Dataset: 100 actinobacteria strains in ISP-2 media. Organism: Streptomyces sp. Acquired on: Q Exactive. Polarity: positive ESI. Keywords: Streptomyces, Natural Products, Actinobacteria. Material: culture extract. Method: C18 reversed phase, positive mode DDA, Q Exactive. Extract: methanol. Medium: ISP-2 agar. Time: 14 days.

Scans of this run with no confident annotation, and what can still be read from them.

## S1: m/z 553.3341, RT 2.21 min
147.076	11	C5H11N2O3+
183.149	5	C10H19N2O+
197.128	2
211.144	14	C11H19N2O2+
227.102	4	C10H15N2O4+
244.129	100	C10H18N3O4+
245.133	5
310.212	4
343.198	4	C15H27N4O5+
553.334	8	C26H45N6O7+ (precursor)
Annotation: [M+H]+ of C26H44N6O7; a weak lead is CC(C)CC(N)C(=O)N1CCCC1C(=O)NC(C(=O)N1CCCC1C(=O)NC(CCC(N)=O)C(=O)O)C(C)C or something close to it.
Ranked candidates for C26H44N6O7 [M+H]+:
  CC(C)CC(N)C(=O)N1CCCC1C(=O)NC(C(=O)N1CCCC1C(=O)NC(CCC(N)=O)C(=O)O)C(C)C (0.54)
  CCC(C)C(N)C(=O)N1CCCC1C(=O)NC(C(=O)N1CCCC1C(=O)NC(CCC(N)=O)C(=O)O)C(C)C (in silico) (0.07)
  other (0.39)

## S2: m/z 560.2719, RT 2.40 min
120.081	17	C8H10N+
141.102	9	C7H13N2O+
169.097	20	C8H13N2O2+
217.133	5	C13H17N2O+
245.113	100	C10H17N2O5+
246.117	4
316.165	9	C17H22N3O3+
343.161	5	C14H23N4O6+
392.181	13	C19H26N3O6+
560.272	5	C27H38N5O8+ (precursor)
Annotation: [M+H]+ of C27H37N5O8; probably CC(N)C(=O)N1CCCC1C(=O)NC(Cc1ccccc1)C(=O)N1CCCC1C(=O)NC(CCC(=O)O)C(=O)O or a near isomer.
Ranked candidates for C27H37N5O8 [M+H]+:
  CC(N)C(=O)N1CCCC1C(=O)NC(Cc1ccccc1)C(=O)N1CCCC1C(=O)NC(CCC(=O)O)C(=O)O (0.77)
  other (0.23)

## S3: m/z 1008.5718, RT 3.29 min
226.119	54	C10H16N3O3+
230.114	17
339.203	39
468.245	62
567.313	49
581.330	45
652.402	33
680.398	100
681.402	16
779.465	33
Annotation: [M+H]+ of C46H77N11O14; a weak lead is CCC(C)C(NC(=O)C(CCC(=O)O)NC(=O)C(CC(C)C)NC(=O)C(CCC(N)=O)NC(=O)C1CCCN1C(=O)C(N)C(C)C)C(=O)NC(C(=O)N1CCCC1C(=O)NC(CC(N)=O)C(=O)O)C(C)C or something close to it.
Ranked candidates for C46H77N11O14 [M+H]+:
  CCC(C)C(NC(=O)C(CCC(=O)O)NC(=O)C(CC(C)C)NC(=O)C(CCC(N)=O)NC(=O)C1CCCN1C(=O)C(N)C(C)C)C(=O)NC(C(=O)N1CCCC1C(=O)NC(CC(N)=O)C(=O)O)C(C)C (0.26)
  other (0.74)

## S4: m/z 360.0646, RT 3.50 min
208.063	7
239.027	51	C13H7N2OS+
241.043	100	C13H9N2OS+
242.046	6
267.022	36
285.033	37	C14H9N2O3S+ from *C(=O)C1=NC(C(=O)O)=C(c2c[nH]c3ccccc23)SC1
296.049	26	C15H10N3O2S+ (loss of CH2O2 + H2O)
314.059	23	C15H12N3O3S+ (loss of CH2O2)
342.054	96	C16H12N3O4S+ (loss of H2O)
343.057	8
Annotation: [M+H]+ of C16H13N3O5S, probably Indolokine A8, O=C(O)CNC(=O)C1=NC(C(=O)O)=C(c2c[nH]c3ccccc23)SC1.
Ranked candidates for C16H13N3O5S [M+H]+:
  Indolokine A8, O=C(O)CNC(=O)C1=NC(C(=O)O)=C(c2c[nH]c3ccccc23)SC1 (0.74)
  other (0.26)

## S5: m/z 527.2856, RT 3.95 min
120.081	16	C8H10N+
180.102	31	C10H14NO2+
221.128	10	C12H17N2O2+
231.113	100	C13H15N2O2+
232.116	6
249.123	14	C13H17N2O3+
279.170	14	C15H23N2O3+
285.159	5	C17H21N2O2+
302.186	4
330.181	24	C18H24N3O3+
Annotation: Tentative composition C28H39N4O6+.

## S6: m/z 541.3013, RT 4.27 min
120.081	23	C8H10N+
180.102	48	C10H14NO2+
215.139	6	C10H19N2O3+
221.128	21	C12H17N2O2+
231.113	100	C13H15N2O2+
232.116	8
249.123	31	C13H17N2O3+
293.186	23	C16H25N2O3+
316.202	6
344.197	27
Annotation: Tentative composition C27H42N4NaO6+. This ion alone may not settle the call.

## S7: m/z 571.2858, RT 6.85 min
121.101	3
123.117	2
135.117	3
155.010	20	C3H8O5P+
219.211	3
237.221	6	C16H29O+
311.258	100	C19H35O3+
312.261	12
317.063	2
399.274	2
Annotation: Tentatively the lipid LPI 16:1 (C25H47O12P, [M+H]+).

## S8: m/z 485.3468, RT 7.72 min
121.065	71	C8H9O+
123.080	14	C8H11O+
133.086	100
165.091	87	C10H13O2+
177.112	18
209.117	23	C12H17O3+
247.206	40	C17H27O+
291.232	56	C19H31O2+
313.273	18	C19H37O3+
315.180	29	C16H27O6+
Annotation: [M+H]+ of C27H48O7; a weak lead is CCCCCCCCCc1ccc(OCCOCCOCCOCCOCCOCCO)cc1 or something close to it.
Ranked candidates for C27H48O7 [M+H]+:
  CCCCCCCCCc1ccc(OCCOCCOCCOCCOCCOCCO)cc1 (0.29)
  CCCCCCCCCc1ccccc1OCCOCCOCCOCCOCCOCCO (0.04)
  other (0.67)

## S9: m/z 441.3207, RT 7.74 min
121.065	95	C8H9O+
123.041	32
133.086	91
137.057	21
165.091	100	C10H13O2+
209.117	30	C12H17O3+
247.205	21	C17H27O+
271.154	24	C14H23O5+
291.232	31	C19H31O2+
315.180	26	C16H27O6+
Annotation: [M+H]+ of C25H44O6; a weak lead is CCCCCCCCCc1ccc(OCCOCCOCCOCCOCCO)cc1 or something close to it.
Ranked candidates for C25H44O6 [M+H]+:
  CCCCCCCCCc1ccc(OCCOCCOCCOCCOCCO)cc1 (0.37)
  CCCCCCC(C)(C)c1ccc(OCCOCCOCCOCCOCCO)cc1 (0.14)
  other (0.49)

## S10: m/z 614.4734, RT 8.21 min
123.042	6
132.102	27	C6H14NO2+
173.128	28	C8H17N2O2+
201.123	12	C9H17N2O3+
219.134	100	C9H19N2O4+
350.341	6	C23H44NO+
368.352	66	C23H46NO2+
369.356	6
396.347	10	C24H46NO3+
550.458	6	C32H60N3O4+ (loss of CH2O2 + H2O)
Annotation: Tentative composition C33H64N3O7+.

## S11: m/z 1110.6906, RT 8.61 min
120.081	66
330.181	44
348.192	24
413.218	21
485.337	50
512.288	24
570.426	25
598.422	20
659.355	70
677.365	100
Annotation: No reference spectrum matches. No confident formula. By mass alone: 120.081 C8H10N+. Commonly read as 120.081 (phenylalanine immonium), though other structures fit.

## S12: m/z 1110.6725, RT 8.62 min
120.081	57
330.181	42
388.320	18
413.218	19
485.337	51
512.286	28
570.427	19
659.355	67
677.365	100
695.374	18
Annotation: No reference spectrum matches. No confident formula. By mass alone: 120.081 C8H10N+. Commonly read as 120.081 (phenylalanine immonium), though other structures fit.

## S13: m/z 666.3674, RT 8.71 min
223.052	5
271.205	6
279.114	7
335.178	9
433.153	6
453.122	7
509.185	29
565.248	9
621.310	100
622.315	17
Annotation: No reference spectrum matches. Formula candidates: C29H57NNaO14+ (score 0.15, explains 83%). Neutral losses: C2H7N to 621.310.

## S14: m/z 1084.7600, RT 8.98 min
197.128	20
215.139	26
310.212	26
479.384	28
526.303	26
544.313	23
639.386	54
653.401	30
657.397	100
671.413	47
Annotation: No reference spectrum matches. No confident formula.
